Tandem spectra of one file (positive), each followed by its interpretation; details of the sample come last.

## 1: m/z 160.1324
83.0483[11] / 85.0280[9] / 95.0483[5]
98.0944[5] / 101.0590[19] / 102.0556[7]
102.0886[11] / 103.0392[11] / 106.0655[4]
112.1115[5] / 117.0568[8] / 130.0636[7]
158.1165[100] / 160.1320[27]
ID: Composition C8H18NO2+; not identified further. RT 20 s.

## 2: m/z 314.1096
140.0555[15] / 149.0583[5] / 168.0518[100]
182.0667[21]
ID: [M+H]+ of C11H15N5O6; a weak lead is COC1C(O)C(CO)OC1n1c(=O)[nH]c2c(=O)[nH]c(N)nc21 or something close to it. (p = 0.51). RT 31 s.
Assigned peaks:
- 182.0667 C6H8N5O2+
Candidates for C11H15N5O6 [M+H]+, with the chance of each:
- CC1(O)C(O)C(CO)OC1n1c(=O)[nH]c2c(=O)[nH]c(N)nc21 0.11
- COC1C(O)C(CO)OC1n1c(=O)[nH]c2c(=O)[nH]c(N)nc21 0.04
- COCC1OC(n2c(=O)[nH]c3c(=O)[nH]c(N)nc32)C(O)C1O 0.04
- other 0.81

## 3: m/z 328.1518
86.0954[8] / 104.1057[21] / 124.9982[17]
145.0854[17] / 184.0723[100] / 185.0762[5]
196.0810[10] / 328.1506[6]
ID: Ion C12H27NO7P+, likely [M+H]+ of C12H26NO7P; structure open. Likely class: Glycerophospholipids. (p = 0.85). RT 38 s.
Assigned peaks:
- 86.0954 C5H12N+
- 104.1057 C5H14NO+
- 124.9982 C2H6O4P+
- 145.0854 C7H13O3+
- 184.0723 C5H15NO4P+
- 328.1506 precursor

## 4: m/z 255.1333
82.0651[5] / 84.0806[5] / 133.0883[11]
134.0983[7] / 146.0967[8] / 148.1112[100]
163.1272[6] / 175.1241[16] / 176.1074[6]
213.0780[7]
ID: Ion C12H19N2O4+, likely [M+H]+ of C12H18N2O4; structure open. (p = 0.87). RT 44 s.
Assigned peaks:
- 82.0651 C5H8N+
- 84.0806 C5H10N+
- 133.0883 C9H11N+•
- 146.0967 C10H12N+
- 148.1112 C10H14N+
Candidates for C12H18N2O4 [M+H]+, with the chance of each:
- pyrraline, NC(CCCCn1c(C=O)ccc1CO)C(=O)O 0.30
- other 0.70

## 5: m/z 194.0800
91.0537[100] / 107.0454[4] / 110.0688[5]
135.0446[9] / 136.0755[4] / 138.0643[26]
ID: Best ion formula, uncertain: C10H12NO3+. This scan alone may not settle the call. (p = 0.75). RT 133 s.
Assigned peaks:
- 91.0537 C7H7+

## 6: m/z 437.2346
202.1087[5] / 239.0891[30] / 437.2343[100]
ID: [M+Na]+ of C18H38O10; best candidate, uncertain: Nonaethylene glycol, OCCOCCOCCOCCOCCOCCOCCOCCOCCO. Another ion of the same compound would help confirm this. (p = 0.64). RT 210 s.

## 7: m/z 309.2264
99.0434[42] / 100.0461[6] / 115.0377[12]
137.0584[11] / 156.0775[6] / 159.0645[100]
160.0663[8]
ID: Formula candidates: C15H33O6+ (83% of fragment height). The first would be C15H32O6 as [M+H]+. Assuming C15H33O6+: fragment formulas: 159.0645 C7H11O4+, 137.0584 C8H9O2+, 115.0377 C5H7O3+, 99.0434 C5H7O2+. RT 258 s.

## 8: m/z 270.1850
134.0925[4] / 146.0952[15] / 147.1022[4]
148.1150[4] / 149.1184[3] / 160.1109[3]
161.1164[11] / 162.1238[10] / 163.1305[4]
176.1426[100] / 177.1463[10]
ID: Best ion formula, uncertain: C18H24NO+. The call may need more than this one scan. (p = 0.81). RT 318 s.
Assigned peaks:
- 146.0952 C10H12N+
- 176.1426 C12H18N+

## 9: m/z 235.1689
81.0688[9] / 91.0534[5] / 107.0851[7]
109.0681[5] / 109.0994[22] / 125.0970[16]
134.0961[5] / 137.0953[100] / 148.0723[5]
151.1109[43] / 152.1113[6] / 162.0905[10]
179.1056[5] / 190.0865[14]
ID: Ion C15H23O2+, likely [M+H]+ of C15H22O2; structure open. This scan alone may not settle the call. (p = 0.85). RT 356 s.
Assigned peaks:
- 81.0688 C6H9+
- 91.0534 C7H7+
- 107.0851 C8H11+
- 137.0953 C9H13O+
- 151.1109 C10H15O+
- 179.1056 C11H15O2+
Candidates, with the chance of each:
- CC(C)=CC(=O)CC(C)C1CCC(C)=CC1=O as [M+H]+ 0.28
- CC(C)=CC(=O)CC(C)C1C=C(O)C(C)=CC1 as [M+H]+ 0.09
- Bisacurone, CC(C)=CC(=O)CC(C)C1C=CC(C)(O)C(O)C1 as [M+H-H2O]+ 0.04
- CC(C)=CC(=O)CC1(C)C2CCC1(C)C(=O)C2 as [M+H]+ 0.03
- other 0.56

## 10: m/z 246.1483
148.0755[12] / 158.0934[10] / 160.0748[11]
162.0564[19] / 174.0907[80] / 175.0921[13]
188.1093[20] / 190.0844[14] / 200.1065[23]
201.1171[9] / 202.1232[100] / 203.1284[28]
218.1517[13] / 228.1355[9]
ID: Neutral losses: CO to 218.1517, C2H6O to 200.1065, C4H8 to 190.0844. RT 364 s.

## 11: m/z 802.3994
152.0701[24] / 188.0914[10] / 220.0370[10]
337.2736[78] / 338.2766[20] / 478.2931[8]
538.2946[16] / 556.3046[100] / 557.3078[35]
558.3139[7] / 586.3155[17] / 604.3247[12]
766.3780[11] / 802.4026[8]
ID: By mass alone: 152.0701 C8H10NO2+. RT 387 s.

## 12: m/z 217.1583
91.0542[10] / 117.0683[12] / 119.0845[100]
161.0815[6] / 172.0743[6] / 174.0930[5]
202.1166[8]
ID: Ion C15H21O+, likely [M+H]+ of C15H20O; structure open. (p = 0.75). RT 432 s.
Assigned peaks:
- 91.0542 C7H7+
- 117.0683 C9H9+
- 119.0845 C9H11+
Candidates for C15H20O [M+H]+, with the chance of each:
- ar-Turmerone, CC(C)=CC(=O)CC(C)c1ccc(C)cc1 0.46
- other 0.54

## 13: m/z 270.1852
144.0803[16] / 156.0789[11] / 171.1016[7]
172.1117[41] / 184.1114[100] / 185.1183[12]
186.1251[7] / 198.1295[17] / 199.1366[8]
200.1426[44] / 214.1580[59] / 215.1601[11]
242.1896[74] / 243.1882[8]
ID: Ion C18H24NO+, likely [M+H]+ of C18H23NO; structure open. (p = 0.86). RT 447 s.
Assigned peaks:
- 144.0803 C10H10N+
- 172.1117 C12H14N+
- 184.1114 C13H14N+
- 185.1183 C13H15N+•
- 200.1426 C14H18N+
- 214.1580 C15H20N+
- 242.1896 C17H24N+

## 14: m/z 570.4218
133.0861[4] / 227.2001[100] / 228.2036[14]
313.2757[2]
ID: Likely CCCCCCCCCCCC(=O)OCCOCCOCCOCCOCCOCCOCCOCCO or a close isomer (C28H56O10, [M+NH4]+). (p = 0.76). RT 449 s.
Assigned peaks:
- 133.0861 C6H13O3+
- 227.2001 C14H27O2+
Candidates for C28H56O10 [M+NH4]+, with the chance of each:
- CCCCCCCCCCCC(=O)OCCOCCOCCOCCOCCOCCOCCOCCO 0.76
- other 0.24

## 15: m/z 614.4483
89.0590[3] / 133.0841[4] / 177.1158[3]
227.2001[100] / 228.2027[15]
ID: Likely CCCCCCCCCCCC(=O)OCCOCCOCCOCCOCCOCCOCCOCCOCCO or a close isomer (C30H60O11, [M+NH4]+). (p = 0.72). RT 449 s.
Assigned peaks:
- 227.2001 C14H27O2+
Candidates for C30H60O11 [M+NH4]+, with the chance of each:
- CCCCCCCCCCCC(=O)OCCOCCOCCOCCOCCOCCOCCOCCOCCO 0.72
- other 0.28

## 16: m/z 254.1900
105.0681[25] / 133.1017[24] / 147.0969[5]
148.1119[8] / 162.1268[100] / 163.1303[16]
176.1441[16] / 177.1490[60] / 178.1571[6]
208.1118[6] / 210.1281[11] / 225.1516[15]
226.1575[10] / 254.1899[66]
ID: By mass alone: 162.1268 C11H16N+, 148.1119 C10H14N+. RT 501 s.

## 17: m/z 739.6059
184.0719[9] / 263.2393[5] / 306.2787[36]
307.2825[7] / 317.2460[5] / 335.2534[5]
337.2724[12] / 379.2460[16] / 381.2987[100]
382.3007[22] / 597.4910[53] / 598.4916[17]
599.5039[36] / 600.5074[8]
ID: Best ion formula, uncertain: C42H84NaO8+. This scan alone may not settle the call. RT 549 s.

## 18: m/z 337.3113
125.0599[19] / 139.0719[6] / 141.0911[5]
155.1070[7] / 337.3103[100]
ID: Best ion formula, uncertain: C22H41O2+. (p = 0.55). RT 552 s.
Assigned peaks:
- 125.0599 C7H9O2+
- 141.0911 C8H13O2+
- 337.3103 precursor

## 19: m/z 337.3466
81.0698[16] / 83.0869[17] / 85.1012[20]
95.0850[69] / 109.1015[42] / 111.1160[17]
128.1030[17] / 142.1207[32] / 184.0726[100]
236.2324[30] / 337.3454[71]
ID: By mass alone: 111.1160 C8H15+, 109.1015 C8H13+, 95.0850 C7H11+, 85.1012 C6H13+, 81.0698 C6H9+. RT 603 s.

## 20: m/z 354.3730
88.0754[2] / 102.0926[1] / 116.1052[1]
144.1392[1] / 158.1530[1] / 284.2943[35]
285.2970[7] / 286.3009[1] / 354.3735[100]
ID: [M+H]+ of C23H47NO; a weak lead is N-(3-methylbutyl)octadecanamide, CCCCCCCCCCCCCCCCCC(=O)NCCC(C)C or something close to it. This scan alone may not settle the call. (p = 0.50). RT 604 s.
Assigned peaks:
- 88.0754 C4H10NO+
- 158.1530 C9H20NO+
- 284.2943 C18H38NO+
- 354.3735 precursor
Candidates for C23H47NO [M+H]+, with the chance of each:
- amylamine-C18:0, CCCCCCCCCCCCCCCCCC(=O)NCCCCC 0.18
- N-(3-methylbutyl)octadecanamide, CCCCCCCCCCCCCCCCCC(=O)NCCC(C)C 0.05
- N-pentan-3-yloctadecanamide, CCCCCCCCCCCCCCCCCC(=O)NC(CC)CC 0.03
- other 0.74

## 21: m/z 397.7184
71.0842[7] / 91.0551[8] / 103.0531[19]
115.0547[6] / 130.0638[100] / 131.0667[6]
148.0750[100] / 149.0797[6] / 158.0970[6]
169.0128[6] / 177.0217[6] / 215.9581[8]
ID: By mass alone: 130.0638 C9H8N+, 115.0547 C9H7+, 103.0531 C8H7+, 71.0842 C5H11+. RT 609 s.

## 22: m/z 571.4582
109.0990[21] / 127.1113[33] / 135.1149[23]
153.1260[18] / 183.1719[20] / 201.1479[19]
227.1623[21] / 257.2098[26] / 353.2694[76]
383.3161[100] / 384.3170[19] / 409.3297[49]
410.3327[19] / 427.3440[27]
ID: Best ion formula, uncertain: C33H63O7+. RT 620 s.
Assigned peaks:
- 127.1113 C8H15O+
- 153.1260 C10H17O+
- 201.1479 C11H21O3+
- 227.1623 C13H23O3+
- 257.2098 C15H29O3+
- 383.3161 C23H43O4+
- 409.3297 C25H45O4+

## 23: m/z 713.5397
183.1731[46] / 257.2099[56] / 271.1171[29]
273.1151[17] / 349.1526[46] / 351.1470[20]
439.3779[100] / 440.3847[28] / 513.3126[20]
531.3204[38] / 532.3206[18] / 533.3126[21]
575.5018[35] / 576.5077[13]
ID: Unassigned. RT 621 s.

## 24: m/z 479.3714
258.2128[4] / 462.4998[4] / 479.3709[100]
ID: Composition C27H52NaO5+; not identified further. Another ion of the same compound would help confirm this. RT 622 s.

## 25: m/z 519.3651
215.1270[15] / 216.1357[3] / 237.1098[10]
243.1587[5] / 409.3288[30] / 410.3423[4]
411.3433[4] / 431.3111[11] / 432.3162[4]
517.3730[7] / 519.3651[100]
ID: Best ion formula, uncertain: C29H52NaO6+. RT 631 s.
Assigned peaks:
- 215.1270 C11H19O4+
- 243.1587 C13H23O4+
- 519.3651 precursor

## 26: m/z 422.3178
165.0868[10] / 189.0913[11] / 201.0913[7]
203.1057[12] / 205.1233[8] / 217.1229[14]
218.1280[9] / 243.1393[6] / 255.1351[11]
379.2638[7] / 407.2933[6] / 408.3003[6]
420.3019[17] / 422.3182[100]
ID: Unassigned. RT 634 s.

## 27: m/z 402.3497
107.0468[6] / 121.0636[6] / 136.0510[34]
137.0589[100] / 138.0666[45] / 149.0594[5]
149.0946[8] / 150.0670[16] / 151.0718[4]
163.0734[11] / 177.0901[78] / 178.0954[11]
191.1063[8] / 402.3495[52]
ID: Formula candidates: C23H49NO2P+ (70% of fragment height). RT 635 s.

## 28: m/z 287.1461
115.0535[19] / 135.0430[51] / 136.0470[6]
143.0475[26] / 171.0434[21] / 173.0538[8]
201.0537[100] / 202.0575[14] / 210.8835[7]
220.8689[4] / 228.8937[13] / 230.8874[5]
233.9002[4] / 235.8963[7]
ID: By mass alone: 115.0535 C9H7+. RT 643 s.

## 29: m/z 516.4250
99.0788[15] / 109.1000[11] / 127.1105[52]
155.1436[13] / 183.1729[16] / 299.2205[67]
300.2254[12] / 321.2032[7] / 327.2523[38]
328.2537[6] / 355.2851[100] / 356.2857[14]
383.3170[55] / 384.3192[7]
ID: Composition C29H58NO6+; not identified further. (p = 1.00). RT 644 s.
Assigned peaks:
- 109.1000 C8H13+
- 127.1105 C8H15O+
- 183.1729 C12H23O+
- 299.2205 C17H31O4+
- 327.2523 C19H35O4+
- 383.3170 C26H41NO+•

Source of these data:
Source given for the study: food metagenome
Instrument: maXis
Method: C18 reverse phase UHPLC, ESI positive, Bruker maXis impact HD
Extract: ethanol-water (19:1)
Setting: solid material, frozen
Material: Chocolate_white
Food category: food_source_plant
Study: GFOP - Food - Beverage - Data set 1
Keywords: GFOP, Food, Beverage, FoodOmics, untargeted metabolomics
